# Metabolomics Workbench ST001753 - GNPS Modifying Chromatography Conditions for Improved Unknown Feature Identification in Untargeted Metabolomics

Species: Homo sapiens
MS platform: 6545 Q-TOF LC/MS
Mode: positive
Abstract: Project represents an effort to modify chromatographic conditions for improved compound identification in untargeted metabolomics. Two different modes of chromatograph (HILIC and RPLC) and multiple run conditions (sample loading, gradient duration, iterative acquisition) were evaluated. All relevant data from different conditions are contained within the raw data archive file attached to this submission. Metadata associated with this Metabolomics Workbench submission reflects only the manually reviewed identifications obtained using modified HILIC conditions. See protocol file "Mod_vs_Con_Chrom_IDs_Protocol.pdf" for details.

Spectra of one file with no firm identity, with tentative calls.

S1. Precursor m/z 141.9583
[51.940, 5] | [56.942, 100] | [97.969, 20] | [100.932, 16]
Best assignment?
Likely inorganic or metal-containing ion. Estimated probability 0.80.

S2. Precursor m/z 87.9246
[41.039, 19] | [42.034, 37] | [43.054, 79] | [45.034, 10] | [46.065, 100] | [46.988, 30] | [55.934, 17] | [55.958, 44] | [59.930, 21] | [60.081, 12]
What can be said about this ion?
Neutral losses: CO to 59.930.

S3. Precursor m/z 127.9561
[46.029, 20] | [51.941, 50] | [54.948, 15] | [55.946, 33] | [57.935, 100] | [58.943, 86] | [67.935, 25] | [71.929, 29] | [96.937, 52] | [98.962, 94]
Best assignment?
Likely inorganic or metal-containing ion. Estimated probability 0.80.

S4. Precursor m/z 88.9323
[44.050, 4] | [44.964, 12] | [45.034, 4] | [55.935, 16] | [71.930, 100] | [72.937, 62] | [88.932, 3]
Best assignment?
Likely inorganic or metal-containing ion. Estimated probability 0.80.

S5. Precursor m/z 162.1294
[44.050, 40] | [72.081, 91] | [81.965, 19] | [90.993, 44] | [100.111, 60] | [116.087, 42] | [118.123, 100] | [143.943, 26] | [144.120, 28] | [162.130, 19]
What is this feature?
Neutral losses: H2O to 144.120, C2H6O to 116.087. Low-mass fragments fit 100.111 C6H14N+, 72.081 C4H10N+, 44.050 C2H6N+.

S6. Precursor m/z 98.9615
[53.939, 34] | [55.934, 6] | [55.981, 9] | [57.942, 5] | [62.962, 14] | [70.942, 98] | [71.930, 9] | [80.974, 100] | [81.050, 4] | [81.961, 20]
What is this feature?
Likely inorganic or metal-containing ion. Estimated probability 0.80.

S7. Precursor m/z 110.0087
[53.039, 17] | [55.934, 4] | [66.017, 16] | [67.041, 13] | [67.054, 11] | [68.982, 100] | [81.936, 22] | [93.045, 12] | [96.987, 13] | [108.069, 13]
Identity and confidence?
Likely inorganic or metal-containing ion. Estimated probability 0.80.

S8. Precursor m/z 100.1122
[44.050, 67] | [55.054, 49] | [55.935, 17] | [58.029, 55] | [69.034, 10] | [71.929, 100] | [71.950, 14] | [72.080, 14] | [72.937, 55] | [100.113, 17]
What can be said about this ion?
Likely formula C6H13N ([M+H]+, ion C6H14N+). Some main peaks are unassigned, so the spectrum may be mixed.

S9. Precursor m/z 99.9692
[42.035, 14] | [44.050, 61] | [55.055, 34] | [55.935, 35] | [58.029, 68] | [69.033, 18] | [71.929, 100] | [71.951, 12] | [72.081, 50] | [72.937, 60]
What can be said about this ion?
Unknown.

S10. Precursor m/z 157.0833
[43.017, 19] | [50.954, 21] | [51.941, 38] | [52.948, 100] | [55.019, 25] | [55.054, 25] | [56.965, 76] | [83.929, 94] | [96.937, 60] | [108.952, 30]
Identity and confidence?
Low-mass fragments fit 43.017 C2H3O+.

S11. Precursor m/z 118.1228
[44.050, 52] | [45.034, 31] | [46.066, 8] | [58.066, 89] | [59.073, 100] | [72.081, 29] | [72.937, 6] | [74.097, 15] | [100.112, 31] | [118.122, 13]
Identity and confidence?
Likely N,N-Diethylethanolamine, CCN(CC)CCO (C6H15NO, [M+H]+). Likely class: Organonitrogen compounds. Estimated probability 0.80.
Structure candidates for C6H15NO [M+H]+, most likely first: N,N-Diethylethanolamine, CCN(CC)CCO: 0.80 | none of these: 0.20
Fragment ions: 44.050 = C2H6N+ loss of C4H10O | 45.034 = C2H5O+ loss of C4H11N | 46.066 = C2H8N+ loss of C4H8O | 58.066 = C3H8N+ loss of C3H8O | 72.081 = C4H10N+ loss of C2H6O | 74.097 = C4H12N+ loss of C2H4O | 100.112 = C6H14N+ loss of H2O | 118.122 = precursor

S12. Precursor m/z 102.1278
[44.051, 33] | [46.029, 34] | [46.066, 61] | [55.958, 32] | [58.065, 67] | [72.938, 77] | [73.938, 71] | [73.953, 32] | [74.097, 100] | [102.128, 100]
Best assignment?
Likely formula C6H15N ([M+H]+, ion C6H16N+).

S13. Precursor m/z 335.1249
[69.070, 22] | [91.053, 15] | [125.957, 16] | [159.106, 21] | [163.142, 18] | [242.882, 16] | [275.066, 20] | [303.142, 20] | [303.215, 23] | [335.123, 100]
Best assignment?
Low-mass fragments fit 69.070 C5H9+.

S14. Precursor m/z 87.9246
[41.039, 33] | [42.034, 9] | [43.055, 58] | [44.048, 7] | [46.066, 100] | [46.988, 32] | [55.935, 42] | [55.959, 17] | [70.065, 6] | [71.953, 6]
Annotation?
Unassigned.

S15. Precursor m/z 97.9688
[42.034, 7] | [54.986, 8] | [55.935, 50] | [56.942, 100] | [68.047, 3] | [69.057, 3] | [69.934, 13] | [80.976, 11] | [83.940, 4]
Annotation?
Likely inorganic or metal-containing ion. Estimated probability 0.80.

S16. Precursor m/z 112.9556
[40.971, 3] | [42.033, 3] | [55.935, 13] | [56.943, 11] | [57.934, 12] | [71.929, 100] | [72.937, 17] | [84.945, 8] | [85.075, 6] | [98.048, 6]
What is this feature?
Likely inorganic or metal-containing ion. Estimated probability 0.80.

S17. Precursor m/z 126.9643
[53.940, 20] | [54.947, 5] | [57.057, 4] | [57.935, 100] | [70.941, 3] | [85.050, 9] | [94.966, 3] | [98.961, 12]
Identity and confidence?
Likely inorganic or metal-containing ion. Estimated probability 0.80.

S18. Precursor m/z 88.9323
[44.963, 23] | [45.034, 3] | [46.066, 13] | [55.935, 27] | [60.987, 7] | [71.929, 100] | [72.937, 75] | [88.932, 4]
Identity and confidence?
Likely inorganic or metal-containing ion. Estimated probability 0.80.

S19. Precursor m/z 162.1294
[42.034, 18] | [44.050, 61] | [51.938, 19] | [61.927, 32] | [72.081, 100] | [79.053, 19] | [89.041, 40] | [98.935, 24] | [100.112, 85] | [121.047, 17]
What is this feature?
Low-mass fragments fit 72.081 C4H10N+, 44.050 C2H6N+, 42.034 C2H4N+.

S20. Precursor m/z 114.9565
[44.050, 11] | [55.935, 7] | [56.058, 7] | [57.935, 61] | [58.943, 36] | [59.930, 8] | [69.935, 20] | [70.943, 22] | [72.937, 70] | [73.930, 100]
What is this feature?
Likely inorganic or metal-containing ion. Estimated probability 0.80.

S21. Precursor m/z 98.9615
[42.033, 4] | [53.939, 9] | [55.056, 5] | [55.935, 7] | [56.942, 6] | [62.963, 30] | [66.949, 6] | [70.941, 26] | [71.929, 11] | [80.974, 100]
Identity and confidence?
Likely inorganic or metal-containing ion. Estimated probability 0.80.

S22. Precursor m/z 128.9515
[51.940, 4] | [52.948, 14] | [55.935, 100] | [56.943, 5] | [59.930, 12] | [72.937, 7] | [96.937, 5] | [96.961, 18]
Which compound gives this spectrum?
Likely inorganic or metal-containing ion. Estimated probability 0.80.

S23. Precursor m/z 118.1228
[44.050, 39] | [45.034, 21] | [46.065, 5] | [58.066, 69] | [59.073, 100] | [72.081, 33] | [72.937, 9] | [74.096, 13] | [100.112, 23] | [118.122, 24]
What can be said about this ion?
Likely N,N-Diethylethanolamine, CCN(CC)CCO (C6H15NO, [M+H]+). Likely class: Organonitrogen compounds. Estimated probability 0.80.
Structure candidates for C6H15NO [M+H]+, most likely first: N,N-Diethylethanolamine, CCN(CC)CCO: 0.80 | none of these: 0.20
Fragment ions: 44.050 = C2H6N+ loss of C4H10O | 45.034 = C2H5O+ loss of C4H11N | 46.065 = C2H8N+ loss of C4H8O | 58.066 = C3H8N+ loss of C3H8O | 72.081 = C4H10N+ loss of C2H6O | 74.096 = C4H12N+ loss of C2H4O | 100.112 = C6H14N+ loss of H2O | 118.122 = precursor

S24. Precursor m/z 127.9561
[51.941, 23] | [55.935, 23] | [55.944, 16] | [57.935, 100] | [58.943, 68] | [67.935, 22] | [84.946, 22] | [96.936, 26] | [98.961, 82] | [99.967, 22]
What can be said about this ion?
Likely inorganic or metal-containing ion. Estimated probability 0.80.

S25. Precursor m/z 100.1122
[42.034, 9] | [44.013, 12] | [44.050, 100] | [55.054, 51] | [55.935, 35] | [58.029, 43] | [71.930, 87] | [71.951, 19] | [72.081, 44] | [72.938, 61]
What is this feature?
Likely formula C6H13N ([M+H]+, ion C6H14N+).

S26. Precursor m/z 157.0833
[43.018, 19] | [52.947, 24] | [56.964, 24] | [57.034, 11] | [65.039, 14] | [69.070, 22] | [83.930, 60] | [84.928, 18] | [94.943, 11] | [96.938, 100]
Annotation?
Unassigned.

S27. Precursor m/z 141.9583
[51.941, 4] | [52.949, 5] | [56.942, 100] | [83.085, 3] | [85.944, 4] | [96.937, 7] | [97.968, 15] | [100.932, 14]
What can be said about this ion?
Likely inorganic or metal-containing ion. Estimated probability 0.80.

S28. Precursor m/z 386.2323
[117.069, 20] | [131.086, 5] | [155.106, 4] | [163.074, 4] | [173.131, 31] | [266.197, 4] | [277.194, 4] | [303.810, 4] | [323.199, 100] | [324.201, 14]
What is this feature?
Tentatively CC(C(=O)O)c1ccc(CCCCCc2ccc(C(C)C(=O)O)cc2)cc1 (C23H28O4, [M+NH4]+). Estimated probability 0.53.
Structure candidates for C23H28O4 [M+NH4]+, most likely first: CC(C(=O)O)c1ccc(CCCCCc2ccc(C(C)C(=O)O)cc2)cc1: 0.53 | 2-[4-[7-[4-(carboxymethyl)phenyl]heptyl]phenyl]acetic acid, O=C(O)Cc1ccc(CCCCCCCc2ccc(CC(=O)O)cc2)cc1: 0.09 | CC(C(=O)O)c1ccc(CC(C)(C)Cc2ccc(C(C)C(=O)O)cc2)cc1: 0.05 | none of these: 0.33
Fragment ions: 117.069 = C9H9+ | 131.086 = C10H11+ | 173.131 = C13H17+ | 323.199 = C22H27O2+ loss of CH5NO2

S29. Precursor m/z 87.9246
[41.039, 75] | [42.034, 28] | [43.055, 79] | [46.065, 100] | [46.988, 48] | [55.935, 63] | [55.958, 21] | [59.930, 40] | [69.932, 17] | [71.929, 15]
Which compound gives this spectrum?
Neutral losses: CO to 59.930.

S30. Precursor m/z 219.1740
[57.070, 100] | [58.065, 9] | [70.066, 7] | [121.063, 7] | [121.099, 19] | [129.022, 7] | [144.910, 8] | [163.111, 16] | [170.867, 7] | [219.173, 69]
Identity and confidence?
Likely formula C15H22O ([M+H]+, ion C15H23O+). Estimated probability 0.82.
Fragment ions: 57.070 = C4H9+ | 163.111 = C11H15O+ loss of C4H8 | 219.173 = precursor
